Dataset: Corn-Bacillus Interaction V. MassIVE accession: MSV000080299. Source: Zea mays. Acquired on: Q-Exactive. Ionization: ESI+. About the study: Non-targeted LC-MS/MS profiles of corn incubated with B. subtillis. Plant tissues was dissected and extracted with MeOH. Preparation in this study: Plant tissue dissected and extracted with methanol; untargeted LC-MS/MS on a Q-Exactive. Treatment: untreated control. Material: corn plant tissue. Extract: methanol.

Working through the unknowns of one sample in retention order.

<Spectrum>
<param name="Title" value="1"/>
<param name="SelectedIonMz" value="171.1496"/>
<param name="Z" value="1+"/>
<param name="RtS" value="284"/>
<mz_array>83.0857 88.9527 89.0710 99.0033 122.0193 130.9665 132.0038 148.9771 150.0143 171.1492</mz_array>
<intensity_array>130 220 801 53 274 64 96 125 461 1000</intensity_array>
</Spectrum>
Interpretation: Best ion formula, uncertain: C9H19N2O+. This scan alone may not settle the call.

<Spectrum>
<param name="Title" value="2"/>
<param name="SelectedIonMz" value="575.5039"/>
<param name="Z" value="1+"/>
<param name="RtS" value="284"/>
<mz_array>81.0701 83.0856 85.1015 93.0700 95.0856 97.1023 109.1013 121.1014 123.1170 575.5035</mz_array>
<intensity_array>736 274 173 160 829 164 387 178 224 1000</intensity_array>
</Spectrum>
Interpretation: Best ion formula, uncertain: C37H67O4+. This spectrum alone may not be enough to confirm it. Estimated probability 0.74.
Peak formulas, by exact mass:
- m/z 81.0701 C6H9+
- m/z 83.0856 C6H11+
- m/z 85.1015 C6H13+
- m/z 93.0700 C7H9+
- m/z 95.0856 C7H11+
- m/z 109.1013 C8H13+
- m/z 121.1014 C9H13+
- m/z 123.1170 C9H15+
- m/z 575.5035 C37H67O4+ precursor

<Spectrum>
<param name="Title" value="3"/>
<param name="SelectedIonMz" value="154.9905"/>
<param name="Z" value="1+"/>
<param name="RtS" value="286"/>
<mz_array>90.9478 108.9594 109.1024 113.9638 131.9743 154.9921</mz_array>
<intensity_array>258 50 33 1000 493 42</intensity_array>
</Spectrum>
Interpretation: Likely inorganic or metal-containing ion. Estimated probability 0.80.

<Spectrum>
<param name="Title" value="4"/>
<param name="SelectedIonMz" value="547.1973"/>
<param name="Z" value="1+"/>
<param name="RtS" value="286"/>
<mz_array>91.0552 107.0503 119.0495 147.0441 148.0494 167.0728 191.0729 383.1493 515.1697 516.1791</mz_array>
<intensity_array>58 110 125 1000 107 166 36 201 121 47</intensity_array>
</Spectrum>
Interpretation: Best ion formula, uncertain: C31H31O9+. This scan alone may not settle the call. Estimated probability 0.76.
Peak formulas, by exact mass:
- m/z 91.0552 C7H7+
- m/z 119.0495 C8H7O+
- m/z 147.0441 C9H7O2+
- m/z 383.1493 C22H23O6+
- m/z 515.1697 C30H27O8+

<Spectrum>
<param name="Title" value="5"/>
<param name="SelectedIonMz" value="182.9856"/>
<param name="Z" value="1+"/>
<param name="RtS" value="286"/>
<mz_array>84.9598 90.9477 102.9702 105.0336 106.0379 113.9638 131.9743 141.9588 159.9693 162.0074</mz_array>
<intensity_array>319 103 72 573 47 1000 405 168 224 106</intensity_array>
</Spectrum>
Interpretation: Likely inorganic or metal-containing ion. Estimated probability 0.80.

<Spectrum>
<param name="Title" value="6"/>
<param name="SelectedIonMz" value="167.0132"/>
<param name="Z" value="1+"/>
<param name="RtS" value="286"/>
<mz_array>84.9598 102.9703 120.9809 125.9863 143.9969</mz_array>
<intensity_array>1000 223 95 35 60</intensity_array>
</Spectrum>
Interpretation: Likely inorganic or metal-containing ion. Estimated probability 0.80.

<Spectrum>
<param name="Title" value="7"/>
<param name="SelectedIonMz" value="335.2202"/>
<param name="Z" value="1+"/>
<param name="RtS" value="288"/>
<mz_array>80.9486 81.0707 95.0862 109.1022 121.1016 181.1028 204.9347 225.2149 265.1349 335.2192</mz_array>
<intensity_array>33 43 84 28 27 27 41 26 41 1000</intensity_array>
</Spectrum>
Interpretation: Best ion formula, uncertain: C18H32NaO4+. This scan alone may not settle the call. Estimated probability 0.77.
Peak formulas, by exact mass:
- m/z 81.0707 C6H9+
- m/z 95.0862 C7H11+
- m/z 109.1022 C8H13+
- m/z 121.1016 C9H13+
- m/z 335.2192 C18H32NaO4+ precursor

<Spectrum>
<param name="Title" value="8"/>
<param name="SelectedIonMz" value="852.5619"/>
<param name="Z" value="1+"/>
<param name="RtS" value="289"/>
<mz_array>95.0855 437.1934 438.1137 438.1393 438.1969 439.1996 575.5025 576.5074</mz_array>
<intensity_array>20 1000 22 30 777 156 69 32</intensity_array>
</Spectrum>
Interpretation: Likely formula C43H79O13P ([M+NH4]+, ion C43H83NO13P+). Class: Glycerophospholipids. Estimated probability 0.86.
Peak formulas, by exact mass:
- m/z 437.1934 C19H34O9P+
- m/z 575.5025 C37H67O4+
